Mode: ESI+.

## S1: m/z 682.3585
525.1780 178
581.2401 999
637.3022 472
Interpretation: Neutral losses: C2H7N to 637.3022. Formula candidates: C29H57NNaO15+ (96% of fragment height). Retention time: 23.4 min.

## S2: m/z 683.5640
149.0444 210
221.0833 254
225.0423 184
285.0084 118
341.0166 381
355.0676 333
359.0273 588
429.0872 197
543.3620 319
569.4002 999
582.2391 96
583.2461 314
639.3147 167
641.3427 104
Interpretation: Likely siloxane background ion. Retention time: 23.6 min.

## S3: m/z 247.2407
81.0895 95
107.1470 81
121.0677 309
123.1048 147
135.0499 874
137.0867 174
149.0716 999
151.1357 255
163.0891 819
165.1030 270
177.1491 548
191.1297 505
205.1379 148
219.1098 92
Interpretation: The ion is C18H31+. A better scan would help confirm this. Some main peaks are unassigned, so the spectrum may be mixed. Retention time: 23.9 min.

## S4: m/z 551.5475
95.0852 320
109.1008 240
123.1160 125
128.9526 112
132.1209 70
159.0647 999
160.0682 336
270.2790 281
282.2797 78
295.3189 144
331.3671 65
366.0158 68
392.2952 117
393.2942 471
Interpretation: Ion formula probably C35H71N2O2+. A better scan would help confirm this. Retention time: 25.7 min.

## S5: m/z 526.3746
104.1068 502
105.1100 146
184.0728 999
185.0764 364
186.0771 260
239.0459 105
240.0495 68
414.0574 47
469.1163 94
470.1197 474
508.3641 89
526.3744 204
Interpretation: The ion is C26H55NO7P+. Class: Glycerophospholipids. What was isolated is the M+2 isotope of that ion. Retention time: 22.8 min.

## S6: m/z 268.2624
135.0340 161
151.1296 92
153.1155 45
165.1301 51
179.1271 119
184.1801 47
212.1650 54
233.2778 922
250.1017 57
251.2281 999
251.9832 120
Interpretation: The ion is C17H34NO+. A better scan would help confirm this. Some main peaks are unassigned, so the spectrum may be mixed. Retention time: 21.7 min.

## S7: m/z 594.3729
95.0854 48 C7H11+
98.0598 75 C5H8NO+
140.0702 70 C7H10NO2+
167.9791 127
172.0963 154 C8H14NO3+
184.0727 78 C5H15NO4P+
340.0028 57
341.3037 999 C21H41O3+
Interpretation: Tentatively the lipid PE 24:1;O (C29H56NO9P, [M+H]+). Retention time: 24.8 min.

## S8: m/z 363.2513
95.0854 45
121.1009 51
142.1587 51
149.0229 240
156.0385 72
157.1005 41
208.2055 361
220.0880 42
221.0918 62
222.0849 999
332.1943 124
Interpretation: Ion formula probably C22H35O4+. A better scan would help confirm this. Some main peaks are unassigned, so the spectrum may be mixed. Retention time: 26.0 min.

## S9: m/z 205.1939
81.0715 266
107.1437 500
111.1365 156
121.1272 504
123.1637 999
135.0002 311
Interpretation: Ion formula probably C15H25+. Some main peaks are unassigned, so the spectrum may be mixed. Retention time: 24.4 min.

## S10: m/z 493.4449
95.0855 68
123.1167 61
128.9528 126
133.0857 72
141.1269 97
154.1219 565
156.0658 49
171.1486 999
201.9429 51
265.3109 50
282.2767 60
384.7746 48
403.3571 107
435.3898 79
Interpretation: Fragments with one fitting formula: 141.1269 C9H17O+, 133.0857 C6H13O3+, 123.1167 C9H15+, 95.0855 C7H11+. Formula candidates: C29H57N4O2+ (58% of fragment height). Retention time: 25.4 min.

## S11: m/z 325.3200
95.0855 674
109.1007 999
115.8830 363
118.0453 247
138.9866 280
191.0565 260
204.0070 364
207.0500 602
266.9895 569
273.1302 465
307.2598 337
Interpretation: Fragments with one fitting formula: 109.1007 C8H13+, 95.0855 C7H11+. Retention time: 23.7 min.

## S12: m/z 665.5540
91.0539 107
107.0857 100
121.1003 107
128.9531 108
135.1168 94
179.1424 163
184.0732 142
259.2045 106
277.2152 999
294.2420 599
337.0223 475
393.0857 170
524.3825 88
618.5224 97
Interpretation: Fragments with one fitting formula: 135.1168 C10H15+, 121.1003 C9H13+, 107.0857 C8H11+, 91.0539 C7H7+. Retention time: 25.8 min.

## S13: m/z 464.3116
95.0853 74 C7H11+
97.1009 59 C7H13+
98.9838 65 H4O4P+
109.1010 56 C8H13+
123.1166 47 C9H15+
155.0098 999 C3H8O5P+
171.1371 102 C10H19O2+
180.0417 63 C5H11NO4P+
267.2670 95 C18H35O+
292.2990 200 C20H38N+
310.3094 593 C20H40NO+
341.3039 101 C21H41O3+
446.3006 67 C23H45NO5P+ (loss of H2O)
464.3109 172 C23H47NO6P+ (precursor)
Interpretation: Likely formula C23H46NO6P ([M+H]+, ion C23H47NO6P+). Class: Glycerophospholipids. Retention time: 23.7 min.

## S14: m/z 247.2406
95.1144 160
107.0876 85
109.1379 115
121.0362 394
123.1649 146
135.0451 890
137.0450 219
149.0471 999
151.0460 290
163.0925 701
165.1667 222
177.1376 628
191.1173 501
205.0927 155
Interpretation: The ion is C18H31+. A better scan would help confirm this. Some main peaks are unassigned, so the spectrum may be mixed. Retention time: 24.9 min.

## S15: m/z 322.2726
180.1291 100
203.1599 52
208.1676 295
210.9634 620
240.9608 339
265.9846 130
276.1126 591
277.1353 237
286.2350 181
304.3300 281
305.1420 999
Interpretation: Ion formula probably C20H36NO2+. A better scan would help confirm this. Retention time: 21.7 min.

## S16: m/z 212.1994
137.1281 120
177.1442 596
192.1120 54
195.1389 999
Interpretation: Ion formula probably C13H26NO+. Some main peaks are unassigned, so the spectrum may be mixed. Retention time: 24.0 min.

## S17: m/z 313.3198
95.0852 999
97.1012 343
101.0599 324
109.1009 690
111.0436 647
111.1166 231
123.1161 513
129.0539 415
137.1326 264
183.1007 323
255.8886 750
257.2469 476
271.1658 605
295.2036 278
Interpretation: Fragments with one fitting formula: 111.1166 C8H15+, 111.0436 C6H7O2+, 109.1009 C8H13+, 101.0599 C5H9O2+, 97.1012 C7H13+, 95.0852 C7H11+. Retention time: 22.0 min.

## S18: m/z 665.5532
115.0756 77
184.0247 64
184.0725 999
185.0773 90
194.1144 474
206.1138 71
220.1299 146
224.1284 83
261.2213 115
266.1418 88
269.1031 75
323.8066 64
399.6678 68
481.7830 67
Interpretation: Fragments with one fitting formula: 115.0756 C6H11O2+. Retention time: 21.2 min.

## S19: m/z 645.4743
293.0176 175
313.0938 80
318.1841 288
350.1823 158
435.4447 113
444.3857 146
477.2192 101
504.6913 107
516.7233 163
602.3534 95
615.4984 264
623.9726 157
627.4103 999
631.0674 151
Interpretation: Ion formula probably C36H66N2NaO6+. A better scan would help confirm this. Retention time: 21.0 min.

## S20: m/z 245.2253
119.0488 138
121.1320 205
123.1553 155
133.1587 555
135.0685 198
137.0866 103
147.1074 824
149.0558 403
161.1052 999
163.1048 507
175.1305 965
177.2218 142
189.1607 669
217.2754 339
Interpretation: The ion is C18H29+. A better scan would help confirm this. Some main peaks are unassigned, so the spectrum may be mixed. Retention time: 22.7 min.

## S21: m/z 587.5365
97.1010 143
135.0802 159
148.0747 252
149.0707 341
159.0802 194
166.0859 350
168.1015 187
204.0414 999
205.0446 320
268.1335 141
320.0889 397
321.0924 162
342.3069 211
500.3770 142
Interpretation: Fragments with one fitting formula: 135.0802 C9H11O+, 97.1010 C7H13+. Retention time: 24.0 min.

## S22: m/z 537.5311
95.0861 47 C7H11+
97.1010 43 C7H13+
149.0448 98
247.2422 54 C18H31+
256.2623 999 C16H34NO+
265.2503 84
281.0494 56
282.0525 89
282.2780 278 C18H36NO+
299.0605 134
300.0619 122
416.0356 65
Interpretation: Ion formula probably C34H69N2O2+. A better scan would help confirm this. Retention time: 23.3 min.

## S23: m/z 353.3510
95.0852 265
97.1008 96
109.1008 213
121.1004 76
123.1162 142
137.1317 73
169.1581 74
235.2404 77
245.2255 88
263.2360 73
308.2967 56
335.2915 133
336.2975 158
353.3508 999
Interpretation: Fragments with one fitting formula: 137.1317 C10H17+, 123.1162 C9H15+, 121.1004 C9H13+, 109.1008 C8H13+, 97.1008 C7H13+, 95.0852 C7H11+. Retention time: 21.5 min.

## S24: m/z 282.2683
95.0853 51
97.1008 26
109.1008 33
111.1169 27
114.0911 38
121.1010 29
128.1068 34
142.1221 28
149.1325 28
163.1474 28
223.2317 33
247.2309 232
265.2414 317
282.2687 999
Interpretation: Neutral losses: NH3 to 265.2414, H2O + NH3 to 247.2309. Retention time: 21.3 min.

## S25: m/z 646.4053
210.1816 58
351.2089 48
367.3720 74
382.1917 182
428.1909 85
443.2640 56
505.3614 999 C27H54O6P+
506.2312 117
523.3495 97
572.7194 158
614.3197 47
625.5549 58
627.8609 120
629.5480 51
Interpretation: Ion formula probably C33H61NO9P+. A better scan would help confirm this. Retention time: 26.0 min.

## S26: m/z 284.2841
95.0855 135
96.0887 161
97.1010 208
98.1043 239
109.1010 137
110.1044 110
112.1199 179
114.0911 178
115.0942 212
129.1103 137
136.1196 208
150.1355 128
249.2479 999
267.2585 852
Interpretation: Neutral losses: NH3 to 267.2585, H2O + NH3 to 249.2479. Retention time: 24.9 min.

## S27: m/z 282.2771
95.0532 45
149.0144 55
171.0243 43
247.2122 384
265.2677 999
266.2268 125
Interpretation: The ion is C18H36NO+. A better scan would help confirm this. Some main peaks are unassigned, so the spectrum may be mixed. Retention time: 23.3 min.

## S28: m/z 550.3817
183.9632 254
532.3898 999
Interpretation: The ion is C28H57NO7P+. A better scan would help confirm this. Some main peaks are unassigned, so the spectrum may be mixed. Retention time: 23.3 min.

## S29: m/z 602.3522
165.9499 285
241.0482 46 C14H9O4+
384.1692 999 C24H25NaO3+•
Interpretation: Likely Cn1c(=O)n(Cc2cc(C(C)(C)C)c(O)c(C(C)(C)C)c2)c(=O)n(Cc2cc(C(C)(C)C)c(O)c(C(C)(C)C)c2)c1=O (C34H49N3O5, [M+Na]+). Class: Benzene and substituted derivatives. A better scan would help confirm this. Retention time: 25.0 min.
Ranked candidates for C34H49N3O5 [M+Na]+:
  Cn1c(=O)n(Cc2cc(C(C)(C)C)c(O)c(C(C)(C)C)c2)c(=O)n(Cc2cc(C(C)(C)C)c(O)c(C(C)(C)C)c2)c1=O (0.73)
  something else (0.27)

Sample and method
Source: Mus musculus
Acquired on: LTQ Orbitrap Velos
Method: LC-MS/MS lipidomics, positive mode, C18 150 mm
Strain: C57BL/6J
Time: 4 days
Material: brain cortex
Treatment: wild-type West Nile virus
Extract: MPLEx chloroform/methanol, lipid phase
Dataset: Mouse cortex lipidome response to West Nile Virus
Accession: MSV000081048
